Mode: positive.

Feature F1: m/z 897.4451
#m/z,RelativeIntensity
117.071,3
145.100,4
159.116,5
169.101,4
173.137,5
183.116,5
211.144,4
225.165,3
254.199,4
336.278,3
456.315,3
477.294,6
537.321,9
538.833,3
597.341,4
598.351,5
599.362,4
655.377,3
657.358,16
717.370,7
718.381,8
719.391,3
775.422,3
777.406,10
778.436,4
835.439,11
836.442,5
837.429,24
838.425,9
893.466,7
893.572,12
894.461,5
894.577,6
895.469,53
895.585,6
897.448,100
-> Tentative composition C43H70NaO18+. A better scan would help confirm this. Observed at 393 s.

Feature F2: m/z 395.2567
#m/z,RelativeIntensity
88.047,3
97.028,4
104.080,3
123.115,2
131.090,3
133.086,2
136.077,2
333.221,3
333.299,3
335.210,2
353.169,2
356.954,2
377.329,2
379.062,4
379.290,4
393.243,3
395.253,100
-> Tentative composition C24H36NaO3+. Another ion of the same compound would help confirm this. Observed at 396 s.

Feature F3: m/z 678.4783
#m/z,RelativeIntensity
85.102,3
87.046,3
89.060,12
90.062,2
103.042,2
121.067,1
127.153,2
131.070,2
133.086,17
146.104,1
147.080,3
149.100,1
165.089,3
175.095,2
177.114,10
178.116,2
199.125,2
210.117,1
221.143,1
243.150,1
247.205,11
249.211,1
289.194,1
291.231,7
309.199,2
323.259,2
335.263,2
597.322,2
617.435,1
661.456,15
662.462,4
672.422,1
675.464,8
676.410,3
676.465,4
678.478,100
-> Tentative composition C35H68NO11+. Confidence 0.77. Observed at 384 s.
Fragment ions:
  85.102 = C6H13+
  89.060 = C4H9O2+
  131.070 = C6H11O3+
  147.080 = C10H11O+
  247.205 = C17H27O+
  289.194 = C22H25+
  291.231 = C19H31O2+
  323.259 = C20H35O3+
  678.478 = precursor

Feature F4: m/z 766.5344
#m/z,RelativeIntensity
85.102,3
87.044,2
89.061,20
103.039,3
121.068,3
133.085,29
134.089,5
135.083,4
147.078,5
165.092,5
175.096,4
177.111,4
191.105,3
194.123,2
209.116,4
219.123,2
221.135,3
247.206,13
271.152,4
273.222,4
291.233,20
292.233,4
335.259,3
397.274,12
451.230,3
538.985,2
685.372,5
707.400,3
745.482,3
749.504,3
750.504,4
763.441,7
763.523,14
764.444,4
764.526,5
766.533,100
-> C39H76NO13+; most likely C39H72O13 as [M+NH4]+. No structure assigned. Confidence 0.81. Observed at 384 s.
Chance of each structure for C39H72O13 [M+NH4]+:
  0.47 CCCCCCCCCc1ccc(OCCOCCOCCOCCOCCOCCOCCOCCOCCOCCOCCOCCO)cc1
  0.53 not listed
Fragment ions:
  85.102 = C6H13+
  87.044 = C4H7O2+
  89.061 = C4H9O2+
  103.039 = C4H7O3+
  175.096 = C8H15O4+
  191.105 = C12H15O2+
  209.116 = C12H17O3+
  219.123 = C10H19O5+
  247.206 = C17H27O+
  271.152 = C14H23O5+
  273.222 = C19H29O+
  291.233 = C19H31O2+
  335.259 = C21H35O3+
  397.274 = C26H37O3+
  749.504 = C39H73O13+ (NH3 lost)
  766.533 = precursor

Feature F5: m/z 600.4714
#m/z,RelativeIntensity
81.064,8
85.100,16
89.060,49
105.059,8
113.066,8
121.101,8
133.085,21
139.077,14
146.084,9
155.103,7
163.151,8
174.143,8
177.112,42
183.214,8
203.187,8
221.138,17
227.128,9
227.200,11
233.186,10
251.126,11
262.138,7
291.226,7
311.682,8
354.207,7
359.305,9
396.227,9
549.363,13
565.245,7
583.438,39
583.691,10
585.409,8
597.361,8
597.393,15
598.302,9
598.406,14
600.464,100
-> The ion is C30H66NO10+. A better scan would help confirm this. Observed at 396 s.

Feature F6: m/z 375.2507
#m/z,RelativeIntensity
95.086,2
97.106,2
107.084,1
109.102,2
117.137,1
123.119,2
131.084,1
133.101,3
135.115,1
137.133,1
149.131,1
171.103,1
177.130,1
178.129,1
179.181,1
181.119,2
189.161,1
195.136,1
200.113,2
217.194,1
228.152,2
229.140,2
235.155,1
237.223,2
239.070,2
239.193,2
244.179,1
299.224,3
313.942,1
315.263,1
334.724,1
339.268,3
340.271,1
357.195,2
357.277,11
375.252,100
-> The ion is C21H36NaO4+. Another ion of the same compound would help confirm this. Observed at 389 s.

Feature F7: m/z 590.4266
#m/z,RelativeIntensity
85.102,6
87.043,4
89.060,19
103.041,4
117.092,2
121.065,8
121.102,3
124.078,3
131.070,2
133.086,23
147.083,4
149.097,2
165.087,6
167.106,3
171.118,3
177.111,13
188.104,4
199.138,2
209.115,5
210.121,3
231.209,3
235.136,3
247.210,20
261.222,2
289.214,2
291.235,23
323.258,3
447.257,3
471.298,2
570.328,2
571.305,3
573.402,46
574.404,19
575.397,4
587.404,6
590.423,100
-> Tentatively CCCCCCCCCc1ccc(OCCOCCOCCOCCOCCOCCOCCOCCO)cc1 or a related isomer (C31H56O9, [M+NH4]+). Confidence 0.50. Observed at 385 s.
Chance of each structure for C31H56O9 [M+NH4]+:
  0.19 CCCCCCC(C)(C)c1ccc(OCCOCCOCCOCCOCCOCCOCCOCCO)cc1
  0.18 CCCCCCCCCc1ccc(OCCOCCOCCOCCOCCOCCOCCOCCO)cc1
  0.63 not listed
Fragment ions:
  85.102 = C6H13+
  121.065 = C8H9O+
  131.070 = C6H11O3+
  149.097 = C10H13O+
  167.106 = C10H15O2+
  231.209 = C17H27+
  261.222 = C18H29O+
  323.258 = C20H35O3+
  447.257 = C22H39O9+
  573.402 = C31H57O9+ (NH3 lost)
  590.423 = precursor

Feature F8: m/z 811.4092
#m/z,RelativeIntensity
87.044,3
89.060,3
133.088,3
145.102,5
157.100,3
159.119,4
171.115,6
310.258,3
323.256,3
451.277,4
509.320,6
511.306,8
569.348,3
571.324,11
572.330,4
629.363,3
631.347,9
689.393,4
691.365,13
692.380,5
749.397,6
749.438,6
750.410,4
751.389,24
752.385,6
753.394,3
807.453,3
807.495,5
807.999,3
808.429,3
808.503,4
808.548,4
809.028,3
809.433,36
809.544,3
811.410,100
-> Tentative composition C39H64NaO16+. A better scan would help confirm this. Confidence 0.81. Observed at 390 s.
Fragment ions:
  87.044 = C4H7O2+
  89.060 = C4H9O2+
  145.102 = C11H13+
  157.100 = C12H13+
  509.320 = C30H46NaO5+
  571.324 = C31H48NaO8+
  629.363 = C34H54NaO9+
  631.347 = C33H52NaO10+
  689.393 = C31H61O16+
  749.397 = C36H61O16+ (C3H3Na lost)
  750.410 = C38H63NaO13+•
  811.410 = precursor

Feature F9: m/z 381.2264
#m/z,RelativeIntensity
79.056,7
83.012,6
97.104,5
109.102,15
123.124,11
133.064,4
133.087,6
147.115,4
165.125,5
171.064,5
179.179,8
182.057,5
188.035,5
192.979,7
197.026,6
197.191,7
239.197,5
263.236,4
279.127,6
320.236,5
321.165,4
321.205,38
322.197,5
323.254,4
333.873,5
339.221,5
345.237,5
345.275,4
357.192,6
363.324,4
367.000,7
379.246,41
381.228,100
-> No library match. No confident formula. Precursor loses C2H4O2 to 321.205. Fragments with one fitting formula: 83.012 C4H3O2+. Observed at 391 s.

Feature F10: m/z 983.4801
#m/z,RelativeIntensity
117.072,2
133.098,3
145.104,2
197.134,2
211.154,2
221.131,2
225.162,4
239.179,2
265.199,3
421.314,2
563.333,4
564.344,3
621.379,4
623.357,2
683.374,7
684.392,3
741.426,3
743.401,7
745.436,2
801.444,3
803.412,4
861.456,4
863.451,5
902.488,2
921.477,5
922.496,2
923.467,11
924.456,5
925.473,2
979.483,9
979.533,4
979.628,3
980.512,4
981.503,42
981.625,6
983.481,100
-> Tentative composition C47H76NaO20+. Observed at 398 s.

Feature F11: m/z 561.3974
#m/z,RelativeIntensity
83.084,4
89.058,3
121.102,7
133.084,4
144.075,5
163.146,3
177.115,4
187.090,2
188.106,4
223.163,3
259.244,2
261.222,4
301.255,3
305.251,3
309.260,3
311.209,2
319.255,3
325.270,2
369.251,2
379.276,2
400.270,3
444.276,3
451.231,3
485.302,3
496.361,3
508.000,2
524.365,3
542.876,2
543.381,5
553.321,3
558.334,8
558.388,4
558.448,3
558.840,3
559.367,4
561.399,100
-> Tentative composition C28H58NaO9+. A better scan would help confirm this. Observed at 396 s.

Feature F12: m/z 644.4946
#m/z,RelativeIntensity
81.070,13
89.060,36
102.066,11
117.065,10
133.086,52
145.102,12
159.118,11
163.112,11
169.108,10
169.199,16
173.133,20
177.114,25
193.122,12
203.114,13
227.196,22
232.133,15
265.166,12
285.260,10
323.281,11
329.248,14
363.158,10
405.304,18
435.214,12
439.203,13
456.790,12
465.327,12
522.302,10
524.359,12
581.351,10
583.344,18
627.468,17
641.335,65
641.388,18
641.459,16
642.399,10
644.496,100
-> Tentative composition C32H70NO11+. Observed at 395 s.

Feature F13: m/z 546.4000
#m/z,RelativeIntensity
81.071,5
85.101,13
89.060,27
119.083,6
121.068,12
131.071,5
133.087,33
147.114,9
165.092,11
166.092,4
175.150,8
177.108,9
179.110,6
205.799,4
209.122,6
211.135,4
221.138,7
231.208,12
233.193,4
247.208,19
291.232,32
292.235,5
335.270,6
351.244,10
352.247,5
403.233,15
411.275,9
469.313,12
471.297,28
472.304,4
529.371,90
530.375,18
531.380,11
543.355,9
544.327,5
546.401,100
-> C29H56NO8+; most likely C29H52O8 as [M+NH4]+. No structure assigned. Observed at 388 s.

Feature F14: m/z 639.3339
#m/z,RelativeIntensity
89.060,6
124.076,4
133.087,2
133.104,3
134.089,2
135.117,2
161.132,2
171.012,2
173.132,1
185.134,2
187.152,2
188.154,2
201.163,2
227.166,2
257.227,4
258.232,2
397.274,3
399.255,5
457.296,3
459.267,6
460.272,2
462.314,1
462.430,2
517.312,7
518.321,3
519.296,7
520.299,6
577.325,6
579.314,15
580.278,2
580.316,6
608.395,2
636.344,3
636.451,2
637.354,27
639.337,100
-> Tentative composition C31H52NaO12+. A better scan would help confirm this. Observed at 392 s.

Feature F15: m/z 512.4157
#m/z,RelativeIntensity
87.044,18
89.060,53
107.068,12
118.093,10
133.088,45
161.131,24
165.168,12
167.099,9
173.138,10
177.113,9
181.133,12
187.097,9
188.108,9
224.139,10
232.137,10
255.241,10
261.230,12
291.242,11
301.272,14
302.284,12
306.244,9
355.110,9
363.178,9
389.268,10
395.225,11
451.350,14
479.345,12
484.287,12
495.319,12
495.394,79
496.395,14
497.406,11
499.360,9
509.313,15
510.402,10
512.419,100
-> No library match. No confident formula. Fragments with one fitting formula: 89.060 C4H9O2+, 87.044 C4H7O2+. Observed at 397 s.

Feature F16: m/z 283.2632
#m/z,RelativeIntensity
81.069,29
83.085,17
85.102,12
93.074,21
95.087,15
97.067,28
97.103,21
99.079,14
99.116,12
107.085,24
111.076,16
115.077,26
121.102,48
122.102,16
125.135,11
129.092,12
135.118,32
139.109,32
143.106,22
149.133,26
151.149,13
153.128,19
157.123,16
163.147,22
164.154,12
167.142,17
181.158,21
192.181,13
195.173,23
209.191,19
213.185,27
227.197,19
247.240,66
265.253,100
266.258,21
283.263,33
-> The ion is C18H35O2+. A better scan would help confirm this. Observed at 390 s.

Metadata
Species: Homo sapiens
MS platform: maXis impact HD
Preparation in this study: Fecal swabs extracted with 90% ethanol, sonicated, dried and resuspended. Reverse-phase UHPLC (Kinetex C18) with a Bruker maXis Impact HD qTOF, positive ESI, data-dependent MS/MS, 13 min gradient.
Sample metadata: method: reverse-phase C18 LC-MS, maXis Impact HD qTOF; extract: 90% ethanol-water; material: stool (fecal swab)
Project: American Gut Phase 1 - Metabolomics
Tags: human, stool, fecal, metabolome
